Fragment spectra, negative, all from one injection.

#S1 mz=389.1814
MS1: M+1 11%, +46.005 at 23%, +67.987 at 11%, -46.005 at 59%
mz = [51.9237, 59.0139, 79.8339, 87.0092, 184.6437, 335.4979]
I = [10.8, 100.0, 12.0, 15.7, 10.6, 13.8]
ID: Assigned ions: 87.0092 C3H3O3-, 59.0139 C2H3O2-. Tentative composition C18H29O9-. Estimated probability 0.83. RT 135 s. Collision energy 30.

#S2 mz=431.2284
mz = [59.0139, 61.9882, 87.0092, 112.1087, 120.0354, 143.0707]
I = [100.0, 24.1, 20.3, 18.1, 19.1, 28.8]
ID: The ion is C21H35O9-. A better scan would help confirm this. Estimated probability 0.94. The spectrum may be mixed. RT 136 s. Collision energy 30.

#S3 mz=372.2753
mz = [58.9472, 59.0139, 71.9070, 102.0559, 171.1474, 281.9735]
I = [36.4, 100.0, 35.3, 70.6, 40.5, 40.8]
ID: Tentative composition C20H38NO5-. A better scan would help confirm this. Estimated probability 0.90. The spectrum may be mixed. RT 138 s. Collision energy 30.

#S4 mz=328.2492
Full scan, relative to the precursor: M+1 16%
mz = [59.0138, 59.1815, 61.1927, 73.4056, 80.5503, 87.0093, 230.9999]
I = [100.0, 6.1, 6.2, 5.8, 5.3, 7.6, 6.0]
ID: Main product ions: 87.0093 C3H3O3-, 59.0138 C2H3O2-. Tentative composition C18H34NO4-. Estimated probability 0.72. RT 136 s. Collision energy 30.

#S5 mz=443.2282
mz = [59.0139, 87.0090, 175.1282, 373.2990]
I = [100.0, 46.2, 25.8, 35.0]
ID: Tentative composition C22H35O9-. This ion alone may not settle the call. Estimated probability 0.73. The spectrum may be mixed. RT 134 s. Collision energy 30.

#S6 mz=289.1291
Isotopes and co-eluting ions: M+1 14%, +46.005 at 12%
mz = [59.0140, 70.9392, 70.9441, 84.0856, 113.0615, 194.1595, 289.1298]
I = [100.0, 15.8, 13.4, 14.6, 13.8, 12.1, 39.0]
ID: Tentative composition C13H21O7-. A better scan would help confirm this. Estimated probability 0.86. RT 138 s. Collision energy 30.

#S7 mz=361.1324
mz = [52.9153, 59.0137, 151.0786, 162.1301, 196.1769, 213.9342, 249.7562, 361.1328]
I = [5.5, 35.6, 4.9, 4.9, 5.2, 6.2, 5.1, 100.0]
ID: Tentative formulas, best first: C16H25O7S- (score 0.09, explains 30%). The spectrum may be mixed. RT 138 s. Collision energy 30.

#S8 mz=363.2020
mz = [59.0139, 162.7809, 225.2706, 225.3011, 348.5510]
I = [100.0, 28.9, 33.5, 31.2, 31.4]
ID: The ion is C17H31O8-. A better scan would help confirm this. The spectrum may be mixed. RT 137 s. Collision energy 30.

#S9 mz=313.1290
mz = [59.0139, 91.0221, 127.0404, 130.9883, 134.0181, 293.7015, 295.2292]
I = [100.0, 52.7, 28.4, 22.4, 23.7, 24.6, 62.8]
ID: The ion is C15H21O7-. A better scan would help confirm this. The spectrum may be mixed. RT 138 s. Collision energy 30.

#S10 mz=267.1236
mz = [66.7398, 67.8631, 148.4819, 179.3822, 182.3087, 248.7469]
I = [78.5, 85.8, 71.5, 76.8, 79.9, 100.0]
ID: Tentative composition C14H19O5-. This ion alone may not settle the call. The spectrum may be mixed. RT 137 s. Collision energy 30.

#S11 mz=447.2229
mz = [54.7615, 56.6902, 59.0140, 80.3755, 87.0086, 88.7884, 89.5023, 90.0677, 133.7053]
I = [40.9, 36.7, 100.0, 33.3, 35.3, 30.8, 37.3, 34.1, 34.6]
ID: Assigned ions: 87.0086 C3H3O3-, 59.0140 C2H3O2-. The ion is C21H35O10-. Much of the strong signal is not assigned to this ion. The spectrum may be mixed. RT 135 s. Collision energy 30.

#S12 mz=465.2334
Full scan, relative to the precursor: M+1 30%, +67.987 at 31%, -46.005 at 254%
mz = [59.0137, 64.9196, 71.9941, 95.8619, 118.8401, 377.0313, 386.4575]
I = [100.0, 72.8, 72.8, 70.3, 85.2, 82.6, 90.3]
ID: Tentative composition C21H37O11-. This ion alone may not settle the call. Much of the strong signal is not assigned to this ion. RT 134 s. Collision energy 30.

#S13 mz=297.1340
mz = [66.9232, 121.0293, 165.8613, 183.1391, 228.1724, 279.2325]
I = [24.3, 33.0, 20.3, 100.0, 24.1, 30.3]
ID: Tentative composition C15H21O6-. A better scan would help confirm this. Estimated probability 0.88. The spectrum may be mixed. RT 135 s. Collision energy 30.

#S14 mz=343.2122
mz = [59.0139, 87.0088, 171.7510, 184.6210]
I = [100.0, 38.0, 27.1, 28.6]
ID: Fragments: 87.0088 C3H3O3-, 59.0139 C2H3O2-. The ion is C18H31O6-. Estimated probability 0.98. The spectrum may be mixed. RT 137 s. Collision energy 30.

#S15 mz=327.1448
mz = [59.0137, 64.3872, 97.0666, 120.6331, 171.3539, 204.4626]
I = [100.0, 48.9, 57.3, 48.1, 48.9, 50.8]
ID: Tentative composition C16H23O7-. A better scan would help confirm this. The spectrum may be mixed. RT 138 s. Collision energy 30.

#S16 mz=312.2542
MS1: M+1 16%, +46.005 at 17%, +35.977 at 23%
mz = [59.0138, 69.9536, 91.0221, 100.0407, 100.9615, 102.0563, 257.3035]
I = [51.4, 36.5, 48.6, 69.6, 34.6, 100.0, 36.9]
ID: Fragment formulas: 102.0563 C4H8NO2-, 100.0407 C4H6NO2-. Tentative composition C18H34NO3-. Estimated probability 0.69. RT 135 s. Collision energy 30.

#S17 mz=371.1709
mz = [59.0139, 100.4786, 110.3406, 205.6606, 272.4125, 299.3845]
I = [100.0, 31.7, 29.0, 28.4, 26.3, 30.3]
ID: The ion is C18H27O8-. A better scan would help confirm this. Much of the strong signal is not assigned to this ion. The spectrum may be mixed. RT 135 s. Collision energy 30.

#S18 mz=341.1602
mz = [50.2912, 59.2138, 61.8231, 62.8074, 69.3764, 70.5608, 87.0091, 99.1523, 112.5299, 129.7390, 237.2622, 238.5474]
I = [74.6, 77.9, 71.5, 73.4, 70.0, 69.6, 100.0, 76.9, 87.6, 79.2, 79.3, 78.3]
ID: The ion is C17H25O7-. A better scan would help confirm this. Much of the strong signal is not assigned to this ion. The spectrum may be mixed. RT 137 s. Collision energy 30.

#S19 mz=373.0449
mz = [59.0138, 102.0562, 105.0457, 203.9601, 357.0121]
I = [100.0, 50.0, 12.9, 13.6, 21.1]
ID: No annotation. The spectrum may be mixed. RT 137 s. Collision energy 30.

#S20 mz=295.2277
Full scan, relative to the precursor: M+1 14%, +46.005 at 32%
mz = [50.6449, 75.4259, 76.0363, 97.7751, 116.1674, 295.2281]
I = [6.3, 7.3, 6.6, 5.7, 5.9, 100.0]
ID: The ion is C18H31O3-. A better scan would help confirm this. RT 134 s. Collision energy 30.

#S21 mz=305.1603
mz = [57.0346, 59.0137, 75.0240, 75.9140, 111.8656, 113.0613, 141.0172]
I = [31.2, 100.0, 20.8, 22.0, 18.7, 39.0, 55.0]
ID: Tentative composition C14H25O7-. A better scan would help confirm this. Estimated probability 0.81. The spectrum may be mixed. RT 135 s. Collision energy 30.

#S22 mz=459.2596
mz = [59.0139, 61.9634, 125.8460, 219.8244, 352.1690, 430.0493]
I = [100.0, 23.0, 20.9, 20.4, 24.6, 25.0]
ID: Tentative composition C23H39O9-. This ion alone may not settle the call. The spectrum may be mixed. RT 134 s. Collision energy 30.

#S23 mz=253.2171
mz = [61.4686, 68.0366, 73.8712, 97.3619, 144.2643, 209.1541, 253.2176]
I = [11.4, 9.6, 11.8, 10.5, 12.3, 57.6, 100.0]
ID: The ion is C16H29O2-. A better scan would help confirm this. Estimated probability 0.98. The spectrum may be mixed. RT 138 s. Collision energy 30.

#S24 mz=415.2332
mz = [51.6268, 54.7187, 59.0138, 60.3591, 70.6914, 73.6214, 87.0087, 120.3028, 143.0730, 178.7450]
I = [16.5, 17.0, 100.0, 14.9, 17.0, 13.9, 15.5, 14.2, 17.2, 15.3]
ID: Assigned ions: 87.0087 C3H3O3-, 59.0138 C2H3O2-. The ion is C21H35O8-. Much of the strong signal is not assigned to this ion. The spectrum may be mixed. RT 135 s. Collision energy 30.

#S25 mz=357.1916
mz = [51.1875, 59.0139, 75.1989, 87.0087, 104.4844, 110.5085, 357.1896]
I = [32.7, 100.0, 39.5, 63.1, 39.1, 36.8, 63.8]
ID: Fragment formulas: 87.0087 C3H3O3-, 59.0139 C2H3O2-. The ion is C18H29O7-. Estimated probability 0.97. The spectrum may be mixed. RT 135 s. Collision energy 30.

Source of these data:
Source: Caenorhabditis elegans
MS platform: Thermo Orbitrap ID-X Tribrid
Study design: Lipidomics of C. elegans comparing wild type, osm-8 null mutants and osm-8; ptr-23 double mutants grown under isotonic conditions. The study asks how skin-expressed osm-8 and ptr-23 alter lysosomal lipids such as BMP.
Genotype: wild type
Material: whole worms (day 1 adults)
Medium: NGM plates with OP50, 51 mM NaCl
Time: day 1 adult
Method: negative mode lipidomics, C18
Title: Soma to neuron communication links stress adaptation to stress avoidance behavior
